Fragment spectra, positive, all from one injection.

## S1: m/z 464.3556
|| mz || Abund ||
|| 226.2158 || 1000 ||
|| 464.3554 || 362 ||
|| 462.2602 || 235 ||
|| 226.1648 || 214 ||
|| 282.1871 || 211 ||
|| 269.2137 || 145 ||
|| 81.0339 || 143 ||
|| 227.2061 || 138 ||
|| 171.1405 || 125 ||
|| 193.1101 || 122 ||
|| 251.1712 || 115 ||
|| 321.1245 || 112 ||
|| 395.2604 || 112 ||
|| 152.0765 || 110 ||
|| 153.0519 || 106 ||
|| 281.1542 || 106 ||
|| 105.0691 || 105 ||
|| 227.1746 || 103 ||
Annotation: Ion formula C24H50NO7+; adduct and structure open. A better scan would help confirm this. tR 5.5 min.

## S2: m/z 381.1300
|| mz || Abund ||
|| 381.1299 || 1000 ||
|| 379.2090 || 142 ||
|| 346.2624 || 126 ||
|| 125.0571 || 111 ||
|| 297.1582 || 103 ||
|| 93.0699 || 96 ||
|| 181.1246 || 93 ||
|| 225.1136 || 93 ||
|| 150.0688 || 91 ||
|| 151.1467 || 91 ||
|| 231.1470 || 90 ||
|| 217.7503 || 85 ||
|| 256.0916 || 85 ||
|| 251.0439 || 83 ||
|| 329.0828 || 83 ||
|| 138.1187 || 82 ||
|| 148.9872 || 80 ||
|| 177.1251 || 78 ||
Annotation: Ion formula probably C20H22NaO6+. This ion alone may not settle the call. tR 5.5 min.

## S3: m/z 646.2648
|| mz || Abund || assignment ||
|| 337.1068 || 1000 || C20H17O5+ ||
|| 149.0591 || 423 || C9H9O2+ ||
|| 315.1229 || 407 || C18H19O5+ ||
|| 150.0645 || 147 ||  ||
|| 644.3894 || 134 ||  ||
|| 171.1394 || 103 || C10H19O2+ ||
|| 329.1621 || 101 ||  ||
|| 316.1223 || 89 || C10H22NO10+ ||
|| 644.3076 || 86 ||  ||
|| 285.8189 || 83 ||  ||
|| 587.2717 || 78 ||  ||
|| 331.1729 || 76 ||  ||
|| 227.1983 || 74 || C14H27O2+ ||
|| 609.2866 || 71 ||  ||
|| 321.2584 || 68 || C24H33+ ||
|| 326.1839 || 65 || C13H28NO8+ ||
|| 332.0574 || 65 || C19H10NO5+ ||
|| 365.1520 || 65 || C26H21O2+ ||
Annotation: Tentatively Diethylene glycol dibenzoate, O=C(OCCOCCOC(=O)c1ccccc1)c1ccccc1 (C18H18O5, [2M+NH4]+). This ion alone may not settle the call. tR 5.5 min.

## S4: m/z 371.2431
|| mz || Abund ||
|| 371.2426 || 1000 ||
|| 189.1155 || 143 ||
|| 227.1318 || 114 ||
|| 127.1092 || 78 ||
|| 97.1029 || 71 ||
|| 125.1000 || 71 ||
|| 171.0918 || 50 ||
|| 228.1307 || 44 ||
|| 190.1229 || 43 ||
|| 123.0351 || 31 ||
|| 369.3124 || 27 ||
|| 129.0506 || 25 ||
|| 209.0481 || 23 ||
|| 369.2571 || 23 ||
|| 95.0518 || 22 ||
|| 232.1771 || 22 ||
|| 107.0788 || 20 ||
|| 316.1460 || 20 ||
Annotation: Low-mass fragments fit 97.1029 C7H13+. Formula: undetermined. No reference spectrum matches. tR 5.5 min.

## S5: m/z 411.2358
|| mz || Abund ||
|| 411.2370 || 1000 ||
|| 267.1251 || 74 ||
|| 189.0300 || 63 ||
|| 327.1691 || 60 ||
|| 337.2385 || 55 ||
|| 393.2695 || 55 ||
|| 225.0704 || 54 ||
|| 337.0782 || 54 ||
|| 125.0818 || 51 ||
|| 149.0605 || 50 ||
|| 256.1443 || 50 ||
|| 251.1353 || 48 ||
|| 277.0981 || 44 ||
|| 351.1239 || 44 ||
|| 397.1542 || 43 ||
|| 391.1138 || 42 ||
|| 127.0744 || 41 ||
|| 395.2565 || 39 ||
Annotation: Ion formula C20H36NaO7+; adduct and structure open. This ion alone may not settle the call. tR 5.6 min.

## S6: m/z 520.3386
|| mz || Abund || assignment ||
|| 184.0723 || 1000 || C5H15NO4P+ ||
|| 520.3442 || 710 || C26H51NO7P+ precursor ||
|| 518.2907 || 247 ||  ||
|| 306.2644 || 191 || C16H36NO4+ ||
|| 337.0688 || 185 ||  ||
|| 293.2102 || 160 || C18H29O3+ ||
|| 517.2595 || 150 ||  ||
|| 339.2843 || 130 ||  ||
|| 337.1062 || 120 ||  ||
|| 143.0122 || 119 ||  ||
|| 177.1270 || 119 || C12H17O+ ||
|| 243.1172 || 115 ||  ||
|| 517.2979 || 114 ||  ||
|| 403.2292 || 112 ||  ||
|| 227.1984 || 110 || C14H27O2+ ||
|| 377.9660 || 107 ||  ||
|| 170.1574 || 104 ||  ||
|| 244.1835 || 104 ||  ||
Annotation: Ion formula probably C26H51NO7P+. tR 5.6 min.

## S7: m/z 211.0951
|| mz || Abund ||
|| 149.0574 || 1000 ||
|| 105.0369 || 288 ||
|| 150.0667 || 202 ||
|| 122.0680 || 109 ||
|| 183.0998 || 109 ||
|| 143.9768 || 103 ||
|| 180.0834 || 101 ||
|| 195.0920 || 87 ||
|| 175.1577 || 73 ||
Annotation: Ion formula C11H15O4+; adduct and structure open. A better scan would help confirm this. Some main peaks are unassigned, so the spectrum may be mixed. tR 5.6 min.

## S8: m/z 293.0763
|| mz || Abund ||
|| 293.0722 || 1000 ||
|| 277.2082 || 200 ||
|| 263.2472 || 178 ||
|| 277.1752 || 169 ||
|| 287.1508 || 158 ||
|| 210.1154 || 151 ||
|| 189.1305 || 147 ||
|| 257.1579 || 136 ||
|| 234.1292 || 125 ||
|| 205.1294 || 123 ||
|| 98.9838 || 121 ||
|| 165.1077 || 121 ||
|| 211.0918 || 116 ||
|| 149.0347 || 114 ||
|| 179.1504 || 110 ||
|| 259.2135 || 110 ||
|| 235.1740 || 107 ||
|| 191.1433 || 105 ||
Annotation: Formula: undetermined. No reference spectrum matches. tR 5.6 min.

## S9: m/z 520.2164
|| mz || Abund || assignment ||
|| 149.0595 || 1000 || C9H9O2+ ||
|| 293.0956 || 518 ||  ||
|| 227.1794 || 256 || C17H23+ ||
|| 294.1075 || 171 ||  ||
|| 159.1207 || 162 ||  ||
|| 194.0836 || 141 ||  ||
|| 337.1299 || 141 || C17H21O7+ ||
|| 294.0800 || 133 || C10H16NO9+ ||
|| 520.2208 || 128 || C26H34NO10+ precursor ||
|| 181.1198 || 121 ||  ||
|| 211.1313 || 119 || C12H19O3+ ||
|| 517.2792 || 117 ||  ||
|| 207.1458 || 116 ||  ||
|| 331.1864 || 116 ||  ||
|| 141.1248 || 109 ||  ||
|| 99.0452 || 107 || C5H7O2+ ||
|| 251.1669 || 107 ||  ||
|| 504.1530 || 107 ||  ||
Annotation: Likely formula C26H30O10 ([M+NH4]+, ion C26H34NO10+). Class: Benzene and substituted derivatives. A better scan would help confirm this. tR 5.6 min.
Ranked candidates for C26H30O10 [M+NH4]+: O=C(CCC(=O)OCCOCCOC(=O)c1ccccc1)OCCOCCOC(=O)c1ccccc1 (in silico): 0.21; other: 0.79

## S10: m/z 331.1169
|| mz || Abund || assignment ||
|| 165.0530 || 1000 || C9H9O3+ ||
|| 149.0574 || 768 ||  ||
|| 121.0313 || 301 ||  ||
|| 105.0341 || 286 || C7H5O+ ||
|| 166.0621 || 223 ||  ||
|| 226.2161 || 135 ||  ||
|| 171.1292 || 101 ||  ||
|| 235.0803 || 96 ||  ||
|| 106.0391 || 88 ||  ||
|| 285.0432 || 88 ||  ||
|| 329.2523 || 88 ||  ||
|| 315.2318 || 83 ||  ||
|| 105.0038 || 77 ||  ||
|| 315.2021 || 71 ||  ||
|| 216.1015 || 70 ||  ||
|| 329.1994 || 64 ||  ||
|| 150.0654 || 59 ||  ||
|| 269.2593 || 59 ||  ||
Annotation: Likely formula C18H18O6 ([M+H]+, ion C18H19O6+). A better scan would help confirm this. tR 5.6 min.
Ranked candidates for C18H18O6 [M+H]+: O=C(OCCOCCOC(=O)c1ccc(O)cc1)c1ccccc1 (in silico): 0.07; O=C(OCCOCCOC(=O)c1ccccc1O)c1ccccc1 (in silico): 0.04; other: 0.89

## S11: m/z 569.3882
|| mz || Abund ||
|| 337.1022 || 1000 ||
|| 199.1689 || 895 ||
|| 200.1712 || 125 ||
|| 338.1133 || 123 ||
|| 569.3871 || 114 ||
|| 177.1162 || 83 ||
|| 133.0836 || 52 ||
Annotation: Ion formula probably C28H57O11+. A better scan would help confirm this. Some main peaks are unassigned, so the spectrum may be mixed. tR 5.7 min.

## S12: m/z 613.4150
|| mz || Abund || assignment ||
|| 199.1683 || 1000 || C12H23O2+ ||
|| 200.1735 || 142 ||  ||
|| 613.4189 || 114 || C30H61O12+ precursor ||
|| 89.0596 || 81 || C4H9O2+ ||
|| 177.1105 || 70 || C8H17O4+ ||
|| 227.1981 || 64 || C14H27O2+ ||
|| 285.1100 || 63 || C17H17O4+ ||
|| 133.0847 || 46 || C6H13O3+ ||
|| 227.1323 || 45 ||  ||
|| 337.0984 || 41 ||  ||
Annotation: Tentatively CCCCCCCCCC(=O)OCCOCCOCCOCCOCCOCCOCCOCCOCCOCCO (C30H60O12, [M+H]+). tR 5.7 min.
Ranked candidates for C30H60O12 [M+H]+: CCCCCCCCCC(=O)OCCOCCOCCOCCOCCOCCOCCOCCOCCOCCO: 0.64; other: 0.36

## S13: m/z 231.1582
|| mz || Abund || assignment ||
|| 101.0233 || 1000 || C4H5O3+ ||
|| 157.0863 || 354 || C8H13O3+ (piece *C(=O)CCC(=O)OCCCC) ||
|| 158.0908 || 70 ||  ||
|| 119.0313 || 45 ||  ||
Annotation: [M+H]+ of C12H22O4, probably Dibutyl succinate, CCCCOC(=O)CCC(=O)OCCCC. tR 5.7 min.
Ranked candidates for C12H22O4 [M+H]+: Dibutyl succinate, CCCCOC(=O)CCC(=O)OCCCC: 0.81; other: 0.19

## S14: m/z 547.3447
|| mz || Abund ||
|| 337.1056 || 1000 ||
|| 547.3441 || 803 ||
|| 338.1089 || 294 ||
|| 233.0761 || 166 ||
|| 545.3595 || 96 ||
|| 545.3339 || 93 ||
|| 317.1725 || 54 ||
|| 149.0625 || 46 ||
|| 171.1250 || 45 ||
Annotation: Ion formula probably C26H52NaO10+. This ion alone may not settle the call. Some main peaks are unassigned, so the spectrum may be mixed. tR 5.7 min.

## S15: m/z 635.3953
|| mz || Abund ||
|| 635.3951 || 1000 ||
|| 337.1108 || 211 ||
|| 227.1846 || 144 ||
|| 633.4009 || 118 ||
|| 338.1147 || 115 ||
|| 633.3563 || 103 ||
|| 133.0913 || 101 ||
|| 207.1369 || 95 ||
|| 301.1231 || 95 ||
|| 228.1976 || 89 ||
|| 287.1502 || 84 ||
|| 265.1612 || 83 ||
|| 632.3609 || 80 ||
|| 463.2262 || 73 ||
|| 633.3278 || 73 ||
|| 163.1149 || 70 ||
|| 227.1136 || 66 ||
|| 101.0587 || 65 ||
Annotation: Ion formula probably C30H60NaO12+. This ion alone may not settle the call. tR 5.7 min.

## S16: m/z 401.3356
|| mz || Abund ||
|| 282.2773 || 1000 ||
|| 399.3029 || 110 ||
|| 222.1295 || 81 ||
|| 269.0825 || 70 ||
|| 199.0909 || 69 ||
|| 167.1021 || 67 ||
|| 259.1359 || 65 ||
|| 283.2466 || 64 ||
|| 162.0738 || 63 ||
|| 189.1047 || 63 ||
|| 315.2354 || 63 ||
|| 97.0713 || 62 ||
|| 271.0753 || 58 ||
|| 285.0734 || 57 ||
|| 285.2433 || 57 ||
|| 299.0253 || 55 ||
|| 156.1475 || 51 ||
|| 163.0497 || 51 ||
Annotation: Formula candidates: C22H45N2O4+ (34% of fragment height). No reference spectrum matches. tR 5.7 min.

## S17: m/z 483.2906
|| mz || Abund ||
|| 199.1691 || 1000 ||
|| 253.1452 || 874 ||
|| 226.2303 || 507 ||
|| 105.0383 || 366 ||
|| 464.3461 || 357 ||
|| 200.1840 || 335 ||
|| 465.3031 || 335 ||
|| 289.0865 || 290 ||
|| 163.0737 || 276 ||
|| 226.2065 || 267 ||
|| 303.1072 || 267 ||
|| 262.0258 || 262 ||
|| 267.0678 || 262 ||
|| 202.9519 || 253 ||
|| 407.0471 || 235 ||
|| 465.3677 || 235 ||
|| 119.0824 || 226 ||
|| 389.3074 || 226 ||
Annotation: Ion formula probably C24H44NaO8+. A better scan would help confirm this. tR 5.7 min.

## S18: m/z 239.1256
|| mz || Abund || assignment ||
|| 163.0742 || 1000 || C10H11O2+ (C3H8O2 lost) ||
|| 164.0863 || 274 ||  ||
|| 98.9782 || 158 ||  ||
|| 105.0316 || 155 ||  ||
|| 181.1200 || 97 ||  ||
|| 237.1883 || 90 ||  ||
|| 95.0872 || 82 || C7H11+ ||
|| 117.0797 || 79 ||  ||
|| 83.0865 || 64 || C6H11+ ||
|| 190.9782 || 53 ||  ||
|| 121.1020 || 52 || C9H13+ ||
|| 117.1032 || 47 ||  ||
Annotation: Likely formula C13H18O4 ([M+H]+, ion C13H19O4+). Class: Benzene and substituted derivatives. A better scan would help confirm this. tR 5.7 min.

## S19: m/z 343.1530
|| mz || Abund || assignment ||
|| 163.0746 || 1000 || C10H11O2+ ||
|| 282.2829 || 425 ||  ||
|| 149.0576 || 145 ||  ||
|| 283.2827 || 138 ||  ||
|| 164.0792 || 114 ||  ||
|| 105.0316 || 113 ||  ||
|| 177.0899 || 88 || C11H13O2+ ||
|| 164.0614 || 61 ||  ||
|| 119.0374 || 52 ||  ||
|| 285.0660 || 52 ||  ||
|| 92.0585 || 48 ||  ||
|| 195.1735 || 42 ||  ||
|| 214.0858 || 42 ||  ||
Annotation: Tentatively Di(propylene glycol) dibenzoate, CC(COCC(C)OC(=O)c1ccccc1)OC(=O)c1ccccc1 (C20H22O5, [M+H]+). tR 5.7 min.
Ranked candidates for C20H22O5 [M+H]+: Di(propylene glycol) dibenzoate, CC(COCC(C)OC(=O)c1ccccc1)OC(=O)c1ccccc1: 0.60; other: 0.40

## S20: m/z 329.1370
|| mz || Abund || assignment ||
|| 163.0755 || 1000 || C10H11O2+ ||
|| 149.0590 || 532 || C9H9O2+ ||
|| 119.0485 || 165 || C8H7O+ ||
|| 164.0795 || 96 ||  ||
|| 150.0630 || 62 ||  ||
|| 105.0323 || 59 || C7H5O+ ||
Annotation: Tentatively 2-(2-benzoyloxyethoxy)ethyl 4-methylbenzoate, Cc1ccc(C(=O)OCCOCCOC(=O)c2ccccc2)cc1 (C19H20O5, [M+H]+). tR 5.8 min.
Ranked candidates for C19H20O5 [M+H]+: 2-(2-benzoyloxyethoxy)ethyl 4-methylbenzoate, Cc1ccc(C(=O)OCCOCCOC(=O)c2ccccc2)cc1: 0.62; other: 0.38

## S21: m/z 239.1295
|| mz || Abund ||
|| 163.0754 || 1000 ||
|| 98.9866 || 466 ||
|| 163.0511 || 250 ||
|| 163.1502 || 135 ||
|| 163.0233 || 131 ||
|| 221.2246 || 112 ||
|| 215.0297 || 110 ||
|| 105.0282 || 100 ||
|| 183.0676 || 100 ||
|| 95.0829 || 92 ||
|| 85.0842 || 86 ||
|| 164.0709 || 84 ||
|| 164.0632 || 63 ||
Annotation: Ion formula C13H19O4+; adduct and structure open. A better scan would help confirm this. tR 5.8 min.

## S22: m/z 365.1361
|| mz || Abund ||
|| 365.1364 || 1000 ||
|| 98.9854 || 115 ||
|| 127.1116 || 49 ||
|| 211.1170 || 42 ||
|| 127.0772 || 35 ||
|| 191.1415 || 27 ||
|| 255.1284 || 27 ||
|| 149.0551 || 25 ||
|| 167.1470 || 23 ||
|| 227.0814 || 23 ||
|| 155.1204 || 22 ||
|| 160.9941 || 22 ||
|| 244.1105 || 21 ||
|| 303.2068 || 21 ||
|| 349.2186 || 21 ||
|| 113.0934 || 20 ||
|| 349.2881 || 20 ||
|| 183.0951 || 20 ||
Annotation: Ion formula C20H22NaO5+; adduct and structure open. This ion alone may not settle the call. tR 5.8 min.

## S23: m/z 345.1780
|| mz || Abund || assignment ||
|| 345.1788 || 1000 || C19H25N2O4+ precursor ||
|| 163.0769 || 257 || C10H11O2+ ||
|| 105.0322 || 158 || C7H5O+ ||
|| 164.0743 || 93 ||  ||
|| 289.1237 || 60 ||  ||
|| 289.0922 || 37 ||  ||
|| 233.0551 || 35 || C11H9N2O4+ ||
|| 291.0914 || 33 ||  ||
|| 234.1499 || 32 || C14H20NO2+ ||
|| 282.2532 || 31 ||  ||
|| 282.2833 || 29 ||  ||
|| 165.0826 || 27 ||  ||
|| 215.0176 || 25 ||  ||
|| 286.0508 || 25 ||  ||
|| 201.0389 || 23 ||  ||
|| 307.2605 || 23 ||  ||
|| 109.0927 || 22 ||  ||
|| 199.1408 || 21 ||  ||
Annotation: Ion formula probably C19H25N2O4+. A better scan would help confirm this. tR 5.8 min.

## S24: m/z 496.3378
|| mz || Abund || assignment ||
|| 184.0769 || 1000 || C12H10NO+ ||
|| 496.3397 || 900 || C24H51NO7P+ precursor ||
|| 104.1078 || 559 || C5H14NO+ ||
|| 189.1141 || 245 || C9H17O4+ ||
|| 227.2108 || 183 ||  ||
|| 118.0937 || 170 ||  ||
|| 331.1978 || 156 ||  ||
|| 164.0597 || 150 ||  ||
|| 337.0990 || 148 ||  ||
|| 449.2269 || 133 ||  ||
|| 313.2704 || 127 || C19H37O3+ ||
|| 105.0166 || 125 || C3H5O4+ ||
|| 187.1509 || 125 ||  ||
|| 293.2102 || 123 ||  ||
|| 281.1895 || 118 || C13H30O4P+ ||
|| 494.3274 || 116 ||  ||
|| 327.1143 || 112 ||  ||
|| 163.1068 || 110 ||  ||
Annotation: Ion formula probably C24H51NO7P+. tR 5.8 min.

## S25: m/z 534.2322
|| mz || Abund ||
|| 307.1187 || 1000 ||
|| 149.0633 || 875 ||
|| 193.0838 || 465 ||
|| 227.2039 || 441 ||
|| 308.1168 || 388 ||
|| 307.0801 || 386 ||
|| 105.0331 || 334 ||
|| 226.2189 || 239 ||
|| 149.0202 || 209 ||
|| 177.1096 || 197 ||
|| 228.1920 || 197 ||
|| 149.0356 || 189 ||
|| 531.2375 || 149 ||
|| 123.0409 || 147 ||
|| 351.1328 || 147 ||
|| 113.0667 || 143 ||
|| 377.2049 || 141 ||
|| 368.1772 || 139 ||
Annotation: Ion formula C27H36NO10+; adduct and structure open. A better scan would help confirm this. tR 5.8 min.

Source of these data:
Species: Homo sapiens
Instrument: maXis
Clinical group: deceased
Treatment: decomposition of donor body outdoors
Material: skin swab
Extract: 80% methanol
Method: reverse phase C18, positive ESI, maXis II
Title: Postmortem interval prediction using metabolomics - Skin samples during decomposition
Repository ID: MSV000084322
